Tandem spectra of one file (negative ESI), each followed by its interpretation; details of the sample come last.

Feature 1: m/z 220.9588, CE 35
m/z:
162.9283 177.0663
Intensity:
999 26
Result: Tentative composition C8H5Cl2O3-. The selected precursor is its M+2 isotope peak. Elutes at 8.5 min.

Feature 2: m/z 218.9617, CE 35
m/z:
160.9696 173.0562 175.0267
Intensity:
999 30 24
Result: Composition C8H5Cl2O3-; not identified further. A better scan would help confirm this. Some main peaks are unassigned, so the spectrum may be mixed. Elutes at 8.5 min.

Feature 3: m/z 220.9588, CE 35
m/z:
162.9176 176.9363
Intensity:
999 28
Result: Tentative composition C8H5Cl2O3-. The selected precursor is its M+2 isotope peak. Elutes at 8.5 min.

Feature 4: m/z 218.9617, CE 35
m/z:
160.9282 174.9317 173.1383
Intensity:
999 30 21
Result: Composition C8H5Cl2O3-; not identified further. A better scan would help confirm this. Some main peaks are unassigned, so the spectrum may be mixed. Elutes at 8.5 min.

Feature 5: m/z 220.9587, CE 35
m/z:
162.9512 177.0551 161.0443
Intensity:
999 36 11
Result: Tentative composition C8H5Cl2O3-. The selected precursor is its M+2 isotope peak. Elutes at 8.5 min.

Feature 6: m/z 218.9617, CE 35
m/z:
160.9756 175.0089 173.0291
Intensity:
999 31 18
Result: Tentative composition C8H5Cl2O3-. A better scan would help confirm this. Some main peaks are unassigned, so the spectrum may be mixed. Elutes at 8.5 min.

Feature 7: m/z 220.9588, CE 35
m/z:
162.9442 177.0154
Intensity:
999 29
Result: Tentative composition C8H5Cl2O3-. The selected precursor is its M+2 isotope peak. Elutes at 8.6 min.

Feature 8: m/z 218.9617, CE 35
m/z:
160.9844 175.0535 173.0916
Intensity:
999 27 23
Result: Tentative composition C8H5Cl2O3-. A better scan would help confirm this. Some main peaks are unassigned, so the spectrum may be mixed. Elutes at 8.6 min.

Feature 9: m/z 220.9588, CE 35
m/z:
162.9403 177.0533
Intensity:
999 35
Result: Tentative composition C8H5Cl2O3-. The selected precursor is its M+2 isotope peak. Elutes at 8.6 min.

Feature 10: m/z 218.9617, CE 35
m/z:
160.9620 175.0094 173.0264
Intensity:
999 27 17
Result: Composition C8H5Cl2O3-; not identified further. A better scan would help confirm this. Some main peaks are unassigned, so the spectrum may be mixed. Elutes at 8.6 min.

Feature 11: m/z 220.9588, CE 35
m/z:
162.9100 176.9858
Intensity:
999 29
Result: Composition C8H5Cl2O3-; not identified further. The selected precursor is its M+2 isotope peak. Elutes at 8.6 min.

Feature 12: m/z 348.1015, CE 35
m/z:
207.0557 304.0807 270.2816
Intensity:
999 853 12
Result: Tentatively Ampicillin, CC1(C)SC2C(NC(=O)C(N)c3ccccc3)C(=O)N2C1C(=O)O or a related isomer (C16H19N3O4S, [M-H]-). Elutes at 8.6 min.
Candidates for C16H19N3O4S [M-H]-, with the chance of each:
  Ampicillin, CC1(C)SC2C(NC(=O)C(N)c3ccccc3)C(=O)N2C1C(=O)O, p=0.32
  Penicillin T, CC1(C)SC2C(NC(=O)Cc3ccc(N)cc3)C(=O)N2C1C(=O)O, p=0.05
  not listed, p=0.63
Peak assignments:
  207.0557: C13H7N2O-

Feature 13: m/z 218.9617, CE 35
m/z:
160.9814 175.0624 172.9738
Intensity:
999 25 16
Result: Tentative composition C8H5Cl2O3-. A better scan would help confirm this. Some main peaks are unassigned, so the spectrum may be mixed. Elutes at 8.6 min.

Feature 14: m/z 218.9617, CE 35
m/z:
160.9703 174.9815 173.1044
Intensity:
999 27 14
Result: Tentative composition C8H5Cl2O3-. A better scan would help confirm this. Some main peaks are unassigned, so the spectrum may be mixed. Elutes at 8.7 min.

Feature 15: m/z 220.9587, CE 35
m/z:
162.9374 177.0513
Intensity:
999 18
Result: Tentatively 2,4-Dichlorophenoxyacetic acid, O=C(O)COc1ccc(Cl)cc1Cl (C8H6Cl2O3, [M-H]-). The selected precursor is its M+2 isotope peak. Elutes at 8.7 min.

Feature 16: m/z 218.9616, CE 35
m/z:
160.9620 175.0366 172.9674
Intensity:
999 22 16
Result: Composition C8H5Cl2O3-; not identified further. A better scan would help confirm this. Some main peaks are unassigned, so the spectrum may be mixed. Elutes at 8.7 min.

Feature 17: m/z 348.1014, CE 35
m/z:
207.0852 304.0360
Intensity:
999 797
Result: Tentatively Ampicillin, CC1(C)SC2C(NC(=O)C(N)c3ccccc3)C(=O)N2C1C(=O)O or a related isomer (C16H19N3O4S, [M-H]-). A better scan would help confirm this. Elutes at 8.7 min.
Candidates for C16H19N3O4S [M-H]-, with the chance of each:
  Ampicillin, CC1(C)SC2C(NC(=O)C(N)c3ccccc3)C(=O)N2C1C(=O)O, p=0.56
  CC1(C)SC2CN(NC(=O)Cc3ccccc3)C(=O)N2C1C(=O)O, p=0.06
  Penicillin T, CC1(C)SC2C(NC(=O)Cc3ccc(N)cc3)C(=O)N2C1C(=O)O, p=0.06
  cephradine, CC1=C(C(=O)O)N2C(=O)C(NC(=O)C(N)C3=CCC=CC3)C2SC1, p=0.04
  not listed, p=0.28
Peak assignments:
  207.0852: C12H15OS-

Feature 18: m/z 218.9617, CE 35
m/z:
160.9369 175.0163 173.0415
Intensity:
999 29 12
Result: Composition C8H5Cl2O3-; not identified further. A better scan would help confirm this. Some main peaks are unassigned, so the spectrum may be mixed. Elutes at 8.7 min.

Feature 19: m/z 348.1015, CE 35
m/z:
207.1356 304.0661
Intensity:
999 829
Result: Tentative composition C16H18N3O4S-. A better scan would help confirm this. Some main peaks are unassigned, so the spectrum may be mixed. Elutes at 8.7 min.

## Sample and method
Listed for the study as a whole: Jatropha curcas, blank sample
Acquired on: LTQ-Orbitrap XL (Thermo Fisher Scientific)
Sample: tissue: fruit; isolate: KDRI2022_SE15_JC0003; organism: Jatropha curcas; dev stage: stage 3
Project: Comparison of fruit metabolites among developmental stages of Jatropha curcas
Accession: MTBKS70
